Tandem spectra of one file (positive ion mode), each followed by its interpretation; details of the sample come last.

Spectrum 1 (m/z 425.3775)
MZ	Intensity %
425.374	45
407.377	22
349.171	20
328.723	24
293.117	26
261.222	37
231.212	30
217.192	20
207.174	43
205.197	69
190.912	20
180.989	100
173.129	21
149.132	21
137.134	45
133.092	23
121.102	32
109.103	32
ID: Tentative composition C30H49O+. Much of the strong signal is not assigned to this ion. It comes off at 9.3 min.

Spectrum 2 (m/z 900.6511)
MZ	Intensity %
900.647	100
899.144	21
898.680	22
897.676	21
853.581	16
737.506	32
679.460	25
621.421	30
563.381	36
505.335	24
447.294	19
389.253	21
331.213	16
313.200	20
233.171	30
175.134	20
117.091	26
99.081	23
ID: Low-mass fragments fit 99.081 C6H11O+. No formula scored well. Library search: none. It comes off at 9.3 min.

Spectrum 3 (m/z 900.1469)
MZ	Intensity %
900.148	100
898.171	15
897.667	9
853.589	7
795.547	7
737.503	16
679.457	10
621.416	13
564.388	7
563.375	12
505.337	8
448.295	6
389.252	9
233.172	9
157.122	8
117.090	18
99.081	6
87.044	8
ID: Low-mass fragments fit 157.122 C9H17O2+, 99.081 C6H11O+, 87.044 C4H7O2+. No formula scored well. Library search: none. It comes off at 9.3 min.

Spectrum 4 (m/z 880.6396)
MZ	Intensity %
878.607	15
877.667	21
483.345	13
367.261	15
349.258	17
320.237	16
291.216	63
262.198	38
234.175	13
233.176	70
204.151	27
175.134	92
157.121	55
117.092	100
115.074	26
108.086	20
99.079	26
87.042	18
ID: Low-mass fragments fit 117.092 C6H13O2+. No formula scored well. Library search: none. It comes off at 9.3 min.

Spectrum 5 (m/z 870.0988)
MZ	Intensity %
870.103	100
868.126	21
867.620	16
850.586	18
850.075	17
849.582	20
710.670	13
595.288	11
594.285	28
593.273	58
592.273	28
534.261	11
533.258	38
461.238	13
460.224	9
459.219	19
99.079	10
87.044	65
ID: Low-mass fragments fit 87.044 C4H7O2+. No formula scored well. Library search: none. It comes off at 9.3 min.

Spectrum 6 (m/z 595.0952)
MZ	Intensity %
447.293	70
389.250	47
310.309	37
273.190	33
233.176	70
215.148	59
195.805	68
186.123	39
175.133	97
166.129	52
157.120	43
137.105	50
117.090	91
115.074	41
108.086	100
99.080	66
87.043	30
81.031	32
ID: Low-mass fragments fit 87.043 C4H7O2+. No formula scored well. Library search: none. It comes off at 9.4 min.

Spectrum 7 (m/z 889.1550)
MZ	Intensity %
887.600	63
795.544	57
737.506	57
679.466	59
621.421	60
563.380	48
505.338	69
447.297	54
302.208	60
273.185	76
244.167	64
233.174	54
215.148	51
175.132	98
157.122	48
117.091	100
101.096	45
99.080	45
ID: Low-mass fragments fit 157.122 C9H17O2+, 101.096 C6H13O+. No formula scored well. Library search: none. It comes off at 9.4 min.

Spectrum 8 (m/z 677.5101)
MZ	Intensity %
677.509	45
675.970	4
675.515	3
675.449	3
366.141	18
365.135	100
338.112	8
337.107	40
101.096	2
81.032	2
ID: Tentative composition C37H70N2NaO7+. It comes off at 9.4 min.

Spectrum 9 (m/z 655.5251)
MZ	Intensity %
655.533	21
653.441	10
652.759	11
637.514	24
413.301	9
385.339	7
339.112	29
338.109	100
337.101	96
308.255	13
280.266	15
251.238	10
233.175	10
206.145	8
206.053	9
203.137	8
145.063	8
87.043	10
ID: Tentative composition C37H71N2O7+. It comes off at 9.4 min.

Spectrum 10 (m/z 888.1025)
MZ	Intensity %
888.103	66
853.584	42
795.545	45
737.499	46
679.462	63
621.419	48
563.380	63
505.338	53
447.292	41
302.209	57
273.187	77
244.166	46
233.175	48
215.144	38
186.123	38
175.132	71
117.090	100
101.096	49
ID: No formula scored well. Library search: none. It comes off at 9.4 min.

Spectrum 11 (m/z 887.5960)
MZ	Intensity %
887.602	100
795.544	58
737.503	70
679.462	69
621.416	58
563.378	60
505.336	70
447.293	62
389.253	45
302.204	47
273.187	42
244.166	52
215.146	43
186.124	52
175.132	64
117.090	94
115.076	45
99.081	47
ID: Low-mass fragments fit 115.076 C6H11O2+, 99.081 C6H11O+. No formula scored well. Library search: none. It comes off at 9.4 min.

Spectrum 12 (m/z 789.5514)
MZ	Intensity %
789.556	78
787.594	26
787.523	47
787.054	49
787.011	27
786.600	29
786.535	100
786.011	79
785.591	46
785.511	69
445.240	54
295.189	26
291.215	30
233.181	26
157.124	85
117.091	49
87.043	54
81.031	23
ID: Low-mass fragments fit 117.091 C6H13O2+, 87.043 C4H7O2+. No formula scored well. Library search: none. It comes off at 9.4 min.

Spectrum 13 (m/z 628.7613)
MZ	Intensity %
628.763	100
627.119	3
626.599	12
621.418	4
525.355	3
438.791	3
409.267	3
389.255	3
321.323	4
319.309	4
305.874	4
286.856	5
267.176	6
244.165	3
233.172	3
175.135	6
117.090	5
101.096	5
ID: Likely inorganic or metal-containing ion. This scan alone may not settle the call. It comes off at 9.5 min.

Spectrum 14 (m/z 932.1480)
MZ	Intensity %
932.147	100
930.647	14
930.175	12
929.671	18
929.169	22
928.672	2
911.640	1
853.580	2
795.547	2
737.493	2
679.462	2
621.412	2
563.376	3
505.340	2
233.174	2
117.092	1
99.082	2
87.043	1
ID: Low-mass fragments fit 117.092 C6H13O2+, 87.043 C4H7O2+. No formula scored well. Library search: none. It comes off at 9.5 min.

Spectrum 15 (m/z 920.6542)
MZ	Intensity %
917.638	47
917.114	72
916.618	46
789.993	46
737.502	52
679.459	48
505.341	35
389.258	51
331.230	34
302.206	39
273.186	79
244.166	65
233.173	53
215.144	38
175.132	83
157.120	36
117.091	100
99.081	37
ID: Low-mass fragments fit 99.081 C6H11O+. No formula scored well. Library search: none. It comes off at 9.5 min.

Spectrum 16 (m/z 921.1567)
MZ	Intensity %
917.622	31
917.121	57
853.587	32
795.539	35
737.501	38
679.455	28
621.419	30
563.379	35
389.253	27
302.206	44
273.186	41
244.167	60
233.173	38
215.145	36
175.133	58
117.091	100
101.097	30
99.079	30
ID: Low-mass fragments fit 101.097 C6H13O+. No formula scored well. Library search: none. It comes off at 9.5 min.

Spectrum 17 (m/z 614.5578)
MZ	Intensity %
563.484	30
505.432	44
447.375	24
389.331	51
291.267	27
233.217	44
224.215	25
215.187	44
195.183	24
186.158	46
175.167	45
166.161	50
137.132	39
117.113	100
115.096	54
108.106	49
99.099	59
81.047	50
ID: Low-mass fragments fit 137.132 C10H17+, 117.113 C4H13N4+. No formula scored well. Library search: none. It comes off at 9.5 min.

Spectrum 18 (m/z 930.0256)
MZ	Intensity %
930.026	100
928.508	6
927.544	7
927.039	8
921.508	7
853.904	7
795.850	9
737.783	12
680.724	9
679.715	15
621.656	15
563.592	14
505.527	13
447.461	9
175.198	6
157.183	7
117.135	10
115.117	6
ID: No formula scored well. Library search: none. It comes off at 9.5 min.

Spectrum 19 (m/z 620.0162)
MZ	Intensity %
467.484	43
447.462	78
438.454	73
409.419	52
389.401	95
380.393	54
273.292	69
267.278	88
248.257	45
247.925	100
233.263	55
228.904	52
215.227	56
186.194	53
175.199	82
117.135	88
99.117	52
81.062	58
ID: Low-mass fragments fit 99.117 C7H15+. No formula scored well. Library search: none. It comes off at 9.6 min.

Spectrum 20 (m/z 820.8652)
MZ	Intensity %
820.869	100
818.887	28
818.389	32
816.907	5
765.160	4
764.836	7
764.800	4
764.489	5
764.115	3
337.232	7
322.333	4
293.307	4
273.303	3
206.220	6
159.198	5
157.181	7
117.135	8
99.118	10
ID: Losses from the precursor: C4H8 to 764.800. Low-mass fragments fit 99.118 C7H15+. No formula scored well. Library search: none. It comes off at 9.6 min.

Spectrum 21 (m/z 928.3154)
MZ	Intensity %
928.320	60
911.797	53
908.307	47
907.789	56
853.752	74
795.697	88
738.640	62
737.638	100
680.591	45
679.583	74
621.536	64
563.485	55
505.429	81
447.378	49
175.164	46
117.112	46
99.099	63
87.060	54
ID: Losses from the precursor: HF to 908.307. No formula scored well. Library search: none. It comes off at 9.6 min.

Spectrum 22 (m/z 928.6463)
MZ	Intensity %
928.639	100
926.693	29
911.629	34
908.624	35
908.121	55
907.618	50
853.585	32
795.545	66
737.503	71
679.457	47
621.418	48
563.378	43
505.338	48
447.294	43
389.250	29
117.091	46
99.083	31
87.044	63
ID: Low-mass fragments fit 87.044 C4H7O2+. No formula scored well. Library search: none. It comes off at 9.6 min.

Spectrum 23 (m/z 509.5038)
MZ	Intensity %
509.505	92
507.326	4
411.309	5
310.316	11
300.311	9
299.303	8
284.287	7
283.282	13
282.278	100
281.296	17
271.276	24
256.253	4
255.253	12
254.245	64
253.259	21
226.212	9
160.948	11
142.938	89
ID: Ion formula C32H65N2O2+; adduct and structure open. This scan alone may not settle the call. It comes off at 9.7 min.

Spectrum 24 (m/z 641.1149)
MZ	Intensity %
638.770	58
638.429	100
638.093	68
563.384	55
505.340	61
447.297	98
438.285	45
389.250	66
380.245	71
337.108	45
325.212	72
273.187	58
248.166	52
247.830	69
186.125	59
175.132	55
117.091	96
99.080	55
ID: Tentative composition C30H25O16+. This scan alone may not settle the call. Much of the strong signal is not assigned to this ion. It comes off at 9.7 min.

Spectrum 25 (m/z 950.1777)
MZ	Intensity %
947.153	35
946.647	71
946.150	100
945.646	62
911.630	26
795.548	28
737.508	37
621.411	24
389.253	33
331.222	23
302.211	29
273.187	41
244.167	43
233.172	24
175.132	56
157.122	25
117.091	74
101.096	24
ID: Low-mass fragments fit 157.122 C9H17O2+, 117.091 C6H13O2+. No formula scored well. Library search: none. It comes off at 9.7 min.

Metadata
Sample origin: Homo sapiens
MS platform: maXis
Preparation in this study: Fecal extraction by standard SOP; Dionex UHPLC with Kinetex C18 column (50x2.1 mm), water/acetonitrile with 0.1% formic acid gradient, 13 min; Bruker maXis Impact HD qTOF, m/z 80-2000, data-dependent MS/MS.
Material: feces
Dataset: Danone fermentation study
Repository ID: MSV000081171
